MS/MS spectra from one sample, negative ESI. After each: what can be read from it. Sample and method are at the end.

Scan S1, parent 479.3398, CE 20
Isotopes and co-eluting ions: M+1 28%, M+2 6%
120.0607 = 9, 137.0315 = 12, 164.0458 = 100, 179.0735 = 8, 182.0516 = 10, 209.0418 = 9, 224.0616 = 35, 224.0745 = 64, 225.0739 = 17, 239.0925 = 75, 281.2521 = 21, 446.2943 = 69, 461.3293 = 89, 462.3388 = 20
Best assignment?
Best ion formula, uncertain: C28H47O6-. A better scan would help confirm this. Much of the strong signal is not assigned to this ion. RT 2.7 min.

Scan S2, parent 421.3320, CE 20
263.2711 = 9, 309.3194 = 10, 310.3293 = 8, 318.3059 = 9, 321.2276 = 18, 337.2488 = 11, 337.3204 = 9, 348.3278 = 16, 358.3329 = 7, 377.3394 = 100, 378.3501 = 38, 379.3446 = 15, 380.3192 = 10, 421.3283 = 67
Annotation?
Best ion formula, uncertain: C26H45O4-. RT 2.8 min.
Peak assignments: 377.3394 C25H45O2- | 421.3283 precursor

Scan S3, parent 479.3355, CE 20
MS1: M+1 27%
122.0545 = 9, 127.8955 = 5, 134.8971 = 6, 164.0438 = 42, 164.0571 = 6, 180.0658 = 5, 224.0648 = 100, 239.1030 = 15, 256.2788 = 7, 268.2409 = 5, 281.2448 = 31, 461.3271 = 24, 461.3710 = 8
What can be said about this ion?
Best ion formula, uncertain: C28H47O6-. A better scan would help confirm this. RT 2.8 min.

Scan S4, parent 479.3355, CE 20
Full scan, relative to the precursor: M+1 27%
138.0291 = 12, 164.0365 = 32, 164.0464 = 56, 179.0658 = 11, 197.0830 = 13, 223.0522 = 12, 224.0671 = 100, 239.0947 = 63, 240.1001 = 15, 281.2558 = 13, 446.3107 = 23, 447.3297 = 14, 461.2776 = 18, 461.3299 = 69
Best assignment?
Likely formula C28H48O6 ([M-H]-, ion C28H47O6-). A better scan would help confirm this. RT 2.8 min.
Peak assignments: 164.0464 C9H8O3-• | 197.0830 C10H13O4- | 224.0671 C11H12O5-• | 461.3299 C28H45O5-
Chance of each structure for C28H48O6 [M-H]-: CCCCCCCCCCCCCCCC(O)CC(=O)OCCCc1cc(O)c(O)c(OC)c1: 36% | CCCCCCC(C)CCCCCCCC(O)CC(=O)OCCCc1cc(O)c(O)c(OC)c1 (in silico): 4% | not listed: 60%

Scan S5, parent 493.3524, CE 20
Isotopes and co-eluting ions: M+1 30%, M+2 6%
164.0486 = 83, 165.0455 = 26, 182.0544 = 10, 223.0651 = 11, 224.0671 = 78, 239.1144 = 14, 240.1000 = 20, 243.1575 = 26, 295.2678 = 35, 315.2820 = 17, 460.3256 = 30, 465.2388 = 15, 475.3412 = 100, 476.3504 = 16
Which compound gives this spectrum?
Best ion formula, uncertain: C29H49O6-. RT 2.9 min.
Peak assignments: 164.0486 C9H8O3-• | 224.0671 C11H12O5-• | 240.1000 C12H16O5-• | 475.3412 C29H47O5- | 476.3504 C29H48O5-•

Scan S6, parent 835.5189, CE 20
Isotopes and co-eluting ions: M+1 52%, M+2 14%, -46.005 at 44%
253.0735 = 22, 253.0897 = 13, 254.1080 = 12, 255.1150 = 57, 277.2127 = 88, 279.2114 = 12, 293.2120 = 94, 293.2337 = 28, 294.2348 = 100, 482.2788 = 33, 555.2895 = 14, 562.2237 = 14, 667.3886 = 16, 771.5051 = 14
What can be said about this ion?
Best ion formula, uncertain: C46H76O11P-. A better scan would help confirm this. RT 3.0 min.
Peak assignments: 255.1150 C13H20O3P- | 279.2114 C21H27- | 293.2120 C18H29O3- | 293.2337 C15H33O5- | 294.2348 C22H30-• | 482.2788 C26H43O6P-• | 555.2895 C25H48O11P-

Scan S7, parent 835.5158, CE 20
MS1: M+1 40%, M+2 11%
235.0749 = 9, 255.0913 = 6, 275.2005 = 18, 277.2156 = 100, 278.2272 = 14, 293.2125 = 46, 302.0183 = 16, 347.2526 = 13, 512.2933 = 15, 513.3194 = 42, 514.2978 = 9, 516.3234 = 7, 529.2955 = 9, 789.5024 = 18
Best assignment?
Best ion formula, uncertain: C46H76O11P-. RT 3.0 min.
Peak assignments: 275.2005 C18H27O2- | 277.2156 C18H29O2- | 293.2125 C18H29O3- | 302.0183 C11H11O8P-• | 512.2933 C27H45O7P-• | 529.2955 C27H46O8P- | 789.5024 C45H74O9P-

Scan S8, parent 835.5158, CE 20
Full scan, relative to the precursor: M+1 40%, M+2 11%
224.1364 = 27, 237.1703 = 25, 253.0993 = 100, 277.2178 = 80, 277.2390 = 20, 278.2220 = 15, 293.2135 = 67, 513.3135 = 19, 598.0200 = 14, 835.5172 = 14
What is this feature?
Best ion formula, uncertain: C46H76O11P-. RT 3.0 min.
Peak assignments: 237.1703 C11H25O5- | 253.0993 C13H18O3P- | 277.2178 C18H29O2- | 277.2390 C15H33O4- | 293.2135 C18H29O3- | 513.3135 C31H46O4P- | 835.5172 precursor

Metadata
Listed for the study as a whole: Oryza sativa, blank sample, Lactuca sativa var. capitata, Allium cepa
Mass spectrometer: Waters Xevo G2 Q-Tof
Sample: cultivar: Big smile; tissue: leaf, stem; growth med: soil (promix and vermiculite); organism: Helianthus annuus
Dataset: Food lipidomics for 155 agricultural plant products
